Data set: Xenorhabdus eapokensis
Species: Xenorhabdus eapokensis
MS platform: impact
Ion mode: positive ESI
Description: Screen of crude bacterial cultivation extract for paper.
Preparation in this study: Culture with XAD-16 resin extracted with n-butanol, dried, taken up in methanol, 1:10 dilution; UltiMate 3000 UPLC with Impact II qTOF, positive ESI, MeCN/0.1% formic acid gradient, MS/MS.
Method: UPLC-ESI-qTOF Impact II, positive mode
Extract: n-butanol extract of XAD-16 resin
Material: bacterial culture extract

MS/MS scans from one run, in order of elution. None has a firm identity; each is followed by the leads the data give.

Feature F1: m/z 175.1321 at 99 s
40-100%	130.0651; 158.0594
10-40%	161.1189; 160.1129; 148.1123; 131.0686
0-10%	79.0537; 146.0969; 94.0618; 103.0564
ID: No confident formula. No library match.

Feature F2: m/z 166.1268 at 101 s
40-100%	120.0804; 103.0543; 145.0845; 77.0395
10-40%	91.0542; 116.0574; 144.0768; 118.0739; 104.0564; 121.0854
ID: No confident formula. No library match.

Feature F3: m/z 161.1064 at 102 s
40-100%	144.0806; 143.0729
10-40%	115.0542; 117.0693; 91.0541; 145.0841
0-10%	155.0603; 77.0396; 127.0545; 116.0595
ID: Fragment formulas: 117.0693 C9H9+, 115.0542 C9H7+. Likely Tryptamine, NCCc1c[nH]c2ccccc12 (C10H12N2, [M+H]+). Class: Indoles and derivatives. (p = 0.83).
Chance of each structure for C10H12N2 [M+H]+: Tryptamine, NCCc1c[nH]c2ccccc12 (83%) | none of these (17%)

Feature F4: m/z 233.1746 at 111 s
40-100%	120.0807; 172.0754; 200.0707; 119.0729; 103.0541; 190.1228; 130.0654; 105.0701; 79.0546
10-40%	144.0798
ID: Low-mass fragments fit 130.0654 C9H8N+. No confident formula. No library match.

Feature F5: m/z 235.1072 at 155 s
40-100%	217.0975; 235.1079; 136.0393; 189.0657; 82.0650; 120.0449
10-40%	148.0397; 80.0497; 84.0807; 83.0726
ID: Mass differences fit H2O to 217.0975, C2H6O to 189.0657. Tentatively Kleboxymycin, O=C1c2cccc(O)c2NC(O)C2CCCN12 or a related isomer (C12H14N2O3, [M+H]+). (p = 0.51).
Chance of each structure for C12H14N2O3 [M+H]+: Kleboxymycin, O=C1c2cccc(O)c2NC(O)C2CCCN12 (43%) | none of these (57%)

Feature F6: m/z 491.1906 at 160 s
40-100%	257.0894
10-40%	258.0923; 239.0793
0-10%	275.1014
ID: Likely formula C12H14N2O3 ([2M+Na]+, ion C24H28N4NaO6+). This ion alone may not settle the call. (p = 0.89)

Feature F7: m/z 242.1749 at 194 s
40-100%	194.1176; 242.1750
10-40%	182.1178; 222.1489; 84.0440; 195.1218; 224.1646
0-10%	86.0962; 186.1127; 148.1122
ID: Mass differences fit H2O to 224.1646. Fragments: 194.1176 C11H16NO2+, 182.1178 C10H16NO2+, 84.0440 C4H6NO+. Best ion formula, uncertain: C13H24NO3+. (p = 0.59)

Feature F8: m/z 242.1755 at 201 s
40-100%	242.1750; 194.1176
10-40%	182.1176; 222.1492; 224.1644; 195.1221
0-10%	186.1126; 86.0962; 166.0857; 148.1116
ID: Mass differences fit H2O to 224.1644, C4H8 to 186.1126. Fragments: 194.1176 C11H16NO2+, 182.1176 C10H16NO2+. Best ion formula, uncertain: C13H24NO3+. (p = 0.59)

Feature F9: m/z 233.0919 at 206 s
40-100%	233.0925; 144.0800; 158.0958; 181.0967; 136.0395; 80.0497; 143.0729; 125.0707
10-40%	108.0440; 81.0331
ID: Fragment formulas: 158.0958 C11H12N+, 136.0395 C7H6NO2+, 125.0707 C6H9N2O+, 80.0497 C5H6N+. Likely formula C12H12N2O3 ([M+H]+, ion C12H13N2O3+). (p = 0.89).
Chance of each structure for C12H12N2O3 [M+H]+: O=C1Nc2cc(O)ccc2C(=O)N2CCCC12 (10%) | O=C1Nc2ccc(O)cc2C(=O)N2CCCC12 (in silico) (5%) | none of these (85%)

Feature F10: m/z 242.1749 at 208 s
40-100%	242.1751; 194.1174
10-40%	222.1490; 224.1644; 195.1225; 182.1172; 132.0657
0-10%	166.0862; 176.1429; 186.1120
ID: Mass differences fit H2O to 224.1644. Fragments: 224.1644 C13H22NO2+, 194.1174 C11H16NO2+, 182.1172 C10H16NO2+, 132.0657 C5H10NO3+. Best ion formula, uncertain: C13H24NO3+. (p = 0.59)

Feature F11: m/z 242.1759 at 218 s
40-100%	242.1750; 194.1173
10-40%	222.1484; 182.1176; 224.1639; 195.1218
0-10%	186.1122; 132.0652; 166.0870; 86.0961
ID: Best ion formula, uncertain: C13H24NO3+. (p = 0.59)

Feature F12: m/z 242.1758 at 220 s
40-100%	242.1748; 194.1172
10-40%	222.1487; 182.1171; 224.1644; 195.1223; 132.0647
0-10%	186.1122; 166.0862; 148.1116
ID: Mass differences fit H2O to 224.1644. Main product ions: 224.1644 C13H22NO2+, 194.1172 C11H16NO2+, 182.1171 C10H16NO2+, 132.0647 C5H10NO3+. Best ion formula, uncertain: C13H24NO3+. (p = 0.59)

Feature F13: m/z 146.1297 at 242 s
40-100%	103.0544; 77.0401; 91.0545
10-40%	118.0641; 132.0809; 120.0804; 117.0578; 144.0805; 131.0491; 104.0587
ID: No confident formula. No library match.

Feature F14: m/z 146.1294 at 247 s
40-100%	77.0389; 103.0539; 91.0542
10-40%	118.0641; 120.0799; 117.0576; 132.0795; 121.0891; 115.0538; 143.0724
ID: No confident formula. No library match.

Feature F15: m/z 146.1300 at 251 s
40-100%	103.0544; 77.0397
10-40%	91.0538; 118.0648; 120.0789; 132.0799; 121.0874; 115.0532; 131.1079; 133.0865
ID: Low-mass fragments fit 131.1079 C7H15O2+. No confident formula. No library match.

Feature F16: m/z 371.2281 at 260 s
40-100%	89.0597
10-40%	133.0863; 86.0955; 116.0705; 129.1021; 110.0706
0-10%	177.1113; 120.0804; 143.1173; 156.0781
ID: Low-mass fragments fit 116.0705 C5H10NO2+, 89.0597 C4H9O2+, 86.0955 C5H12N+. No confident formula. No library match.

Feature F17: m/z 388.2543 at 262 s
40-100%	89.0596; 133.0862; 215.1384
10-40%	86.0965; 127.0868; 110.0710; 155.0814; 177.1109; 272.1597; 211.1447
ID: Ion formula C16H38NO9+; adduct and structure open. Class: Organooxygen compounds. This scan alone may not settle the call. (p = 0.98)

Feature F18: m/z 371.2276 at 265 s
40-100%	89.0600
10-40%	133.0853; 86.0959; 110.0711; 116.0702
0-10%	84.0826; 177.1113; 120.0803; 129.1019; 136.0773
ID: Low-mass fragments fit 116.0702 C5H10NO2+, 89.0600 C4H9O2+, 86.0959 C5H12N+. No confident formula. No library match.

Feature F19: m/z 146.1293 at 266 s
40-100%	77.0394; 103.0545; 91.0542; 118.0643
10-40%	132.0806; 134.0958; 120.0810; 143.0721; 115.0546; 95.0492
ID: No confident formula. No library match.

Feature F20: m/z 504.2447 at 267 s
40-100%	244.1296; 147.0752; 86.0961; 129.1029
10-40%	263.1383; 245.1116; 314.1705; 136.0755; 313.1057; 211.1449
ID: Best ion formula, uncertain: C24H34N5O7+. The call may need more than this one scan. (p = 0.54)

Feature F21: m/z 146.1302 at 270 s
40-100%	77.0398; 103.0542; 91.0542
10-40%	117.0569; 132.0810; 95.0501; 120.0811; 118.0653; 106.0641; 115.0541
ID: No confident formula. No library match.

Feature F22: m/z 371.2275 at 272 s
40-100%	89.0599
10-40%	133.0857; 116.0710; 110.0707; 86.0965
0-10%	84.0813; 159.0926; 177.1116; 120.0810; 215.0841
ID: Low-mass fragments fit 116.0710 C5H10NO2+, 89.0599 C4H9O2+, 86.0965 C5H12N+, 84.0813 C5H10N+. Formula candidates: C17H31N4O5+ (score 0.08, explains 84%). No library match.

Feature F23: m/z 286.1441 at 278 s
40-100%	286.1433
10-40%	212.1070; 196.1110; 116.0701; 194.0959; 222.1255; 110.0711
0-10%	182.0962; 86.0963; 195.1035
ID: Fragments: 212.1070 C14H14NO+, 196.1110 C14H14N+, 194.0959 C14H12N+, 182.0962 C13H12N+, 116.0701 C5H10NO2+, 86.0963 C5H12N+. Likely formula C17H19NO3 ([M+H]+, ion C17H20NO3+). (p = 0.81)

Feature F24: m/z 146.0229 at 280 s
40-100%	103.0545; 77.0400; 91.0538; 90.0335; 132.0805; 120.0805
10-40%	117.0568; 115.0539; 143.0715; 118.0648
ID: Best ion formula, uncertain: C8H4NO2+. Some main peaks are unassigned, so the spectrum may be mixed.

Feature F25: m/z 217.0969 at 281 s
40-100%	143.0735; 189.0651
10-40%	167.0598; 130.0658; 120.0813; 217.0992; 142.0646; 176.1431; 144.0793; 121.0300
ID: Mass differences fit C2H4 to 189.0651, C2H5NO2 to 142.0646. Fragment formulas: 189.0651 C10H9N2O2+, 167.0598 C11H7N2+, 142.0646 C10H8N+, 130.0658 C9H8N+, 120.0813 C8H10N+. Best ion formula, uncertain: C12H13N2O2+. (p = 0.68)

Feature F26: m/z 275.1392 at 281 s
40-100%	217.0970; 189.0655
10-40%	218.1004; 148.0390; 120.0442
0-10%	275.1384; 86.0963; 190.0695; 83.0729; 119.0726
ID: Fragments: 217.0970 C12H13N2O2+, 189.0655 C10H9N2O2+, 148.0390 C8H6NO2+, 120.0442 C7H6NO+, 86.0963 C5H12N+. Best ion formula, uncertain: C15H19N2O3+. (p = 0.63)

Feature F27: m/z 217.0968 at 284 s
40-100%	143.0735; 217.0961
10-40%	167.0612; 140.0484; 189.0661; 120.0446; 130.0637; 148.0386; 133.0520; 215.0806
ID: Mass differences fit C2H4 to 189.0661. Assigned ions: 167.0612 C11H7N2+, 140.0484 C10H6N+. Likely formula C12H12N2O2 ([M+H]+, ion C12H13N2O2+). (p = 0.71)

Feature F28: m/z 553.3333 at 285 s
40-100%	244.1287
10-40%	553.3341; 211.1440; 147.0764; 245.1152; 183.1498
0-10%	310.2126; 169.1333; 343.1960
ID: Peaks explained: 244.1287 C10H18N3O4+, 211.1440 C11H19N2O2+. Tentatively CC(C)CC(N)C(=O)N1CCCC1C(=O)NC(C(=O)N1CCCC1C(=O)NC(CCC(N)=O)C(=O)O)C(C)C or a related isomer (C26H44N6O7, [M+H]+). (p = 0.52).
Chance of each structure for C26H44N6O7 [M+H]+: CC(C)CC(N)C(=O)N1CCCC1C(=O)NC(C(=O)N1CCCC1C(=O)NC(CCC(N)=O)C(=O)O)C(C)C (52%) | CCC(C)C(N)C(=O)N1CCCC1C(=O)NC(C(=O)N1CCCC1C(=O)NC(CCC(N)=O)C(=O)O)C(C)C (in silico) (7%) | none of these (41%)

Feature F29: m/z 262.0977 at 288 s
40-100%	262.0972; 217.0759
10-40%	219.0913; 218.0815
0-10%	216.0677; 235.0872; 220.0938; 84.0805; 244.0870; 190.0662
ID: Mass differences fit HNCO to 219.0913, CH3NO to 217.0759. Main product ions: 235.0872 C15H11N2O+, 219.0913 C15H11N2+, 217.0759 C15H9N2+. [M+H]+ of C16H11N3O; best candidate, uncertain: 10H-indolo[3,2-b]quinoline-11-carboxamide, NC(=O)c1c2ccccc2nc2c1[nH]c1ccccc12. (p = 0.60).
Chance of each structure for C16H11N3O [M+H]+: 10H-indolo[3,2-b]quinoline-11-carboxamide, NC(=O)c1c2ccccc2nc2c1[nH]c1ccccc12 (60%) | none of these (40%)

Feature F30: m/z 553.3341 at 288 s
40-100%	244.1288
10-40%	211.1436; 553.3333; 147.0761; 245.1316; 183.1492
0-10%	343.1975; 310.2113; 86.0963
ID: Main product ions: 244.1288 C10H18N3O4+, 211.1436 C11H19N2O2+, 183.1492 C10H19N2O+, 147.0761 C5H11N2O3+. Tentatively CC(C)CC(N)C(=O)N1CCCC1C(=O)NC(C(=O)N1CCCC1C(=O)NC(CCC(N)=O)C(=O)O)C(C)C or a related isomer (C26H44N6O7, [M+H]+). (p = 0.53).
Chance of each structure for C26H44N6O7 [M+H]+: CC(C)CC(N)C(=O)N1CCCC1C(=O)NC(C(=O)N1CCCC1C(=O)NC(CCC(N)=O)C(=O)O)C(C)C (53%) | CCC(C)C(N)C(=O)N1CCCC1C(=O)NC(C(=O)N1CCCC1C(=O)NC(CCC(N)=O)C(=O)O)C(C)C (in silico) (7%) | none of these (40%)

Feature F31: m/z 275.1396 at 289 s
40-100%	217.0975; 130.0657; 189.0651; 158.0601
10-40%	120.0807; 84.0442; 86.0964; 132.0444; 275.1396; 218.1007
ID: Assigned ions: 217.0975 C12H13N2O2+, 130.0657 C9H8N+. Best ion formula, uncertain: C15H19N2O3+. (p = 0.63)

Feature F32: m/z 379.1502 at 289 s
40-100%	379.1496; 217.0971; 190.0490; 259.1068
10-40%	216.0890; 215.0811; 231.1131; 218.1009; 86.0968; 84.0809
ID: Mass differences fit C6H10O5 to 217.0971. Low-mass fragments fit 86.0968 C5H12N+, 84.0809 C5H10N+. Formula candidates: C18H23N2O7+ (score 0.37, explains 93%); C15H27N2O7S+ (score 0.19, explains 100%). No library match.

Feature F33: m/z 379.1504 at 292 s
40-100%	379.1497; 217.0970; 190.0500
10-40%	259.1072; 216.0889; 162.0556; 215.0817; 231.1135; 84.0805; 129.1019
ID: Mass differences fit C6H10O5 to 217.0970. Low-mass fragments fit 84.0805 C5H10N+. Formula candidates: C18H23N2O7+ (score 0.34, explains 92%). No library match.

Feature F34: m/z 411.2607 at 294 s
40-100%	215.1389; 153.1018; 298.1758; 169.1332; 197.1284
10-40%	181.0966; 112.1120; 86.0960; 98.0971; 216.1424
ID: Fragments: 298.1758 C14H24N3O4+, 215.1389 C10H19N2O3+, 197.1284 C10H17N2O2+, 181.0966 C9H13N2O2+, 169.1332 C9H17N2O+, 153.1018 C8H13N2O+. Likely formula C20H34N4O5 ([M+H]+, ion C20H35N4O5+). (p = 0.85)
